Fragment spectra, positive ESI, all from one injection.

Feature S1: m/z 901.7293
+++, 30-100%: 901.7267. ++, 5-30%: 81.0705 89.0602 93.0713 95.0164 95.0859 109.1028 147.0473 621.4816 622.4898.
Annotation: Fragments with one fitting formula: 95.0859 C7H11+, 89.0602 C4H9O2+, 81.0705 C6H9+. Commonly read as 89.0602 (polyethylene glycol unit), though other structures fit. Formula: undetermined. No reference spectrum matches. Observed at 427 s.

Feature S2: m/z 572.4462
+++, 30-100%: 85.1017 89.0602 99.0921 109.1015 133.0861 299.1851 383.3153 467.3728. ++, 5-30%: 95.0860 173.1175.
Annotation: Fragments with one fitting formula: 173.1175 C9H17O3+, 133.0861 C6H13O3+, 109.1015 C8H13+, 99.0921 C5H11N2+, 95.0860 C7H11+, 89.0602 C4H9O2+, 85.1017 C6H13+. Commonly read as 133.0861 (polyethylene glycol unit), 89.0602 (polyethylene glycol unit), though other structures fit. Formula: undetermined. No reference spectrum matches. Observed at 383 s.

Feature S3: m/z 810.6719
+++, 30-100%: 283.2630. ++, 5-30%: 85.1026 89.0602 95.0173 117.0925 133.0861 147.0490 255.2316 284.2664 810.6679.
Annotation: Fragments with one fitting formula: 133.0861 C6H13O3+, 89.0602 C4H9O2+. Commonly read as 89.0602 (polyethylene glycol unit), though other structures fit. Formula: undetermined. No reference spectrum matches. Observed at 452 s.

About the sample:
Listed for the study as a whole: Homo sapiens, environmental samples
MS platform: Orbitrap (Q-Exactive)
Study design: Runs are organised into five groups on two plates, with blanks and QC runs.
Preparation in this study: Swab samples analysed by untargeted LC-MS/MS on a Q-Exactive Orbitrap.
Run details: material: swab
MassIVE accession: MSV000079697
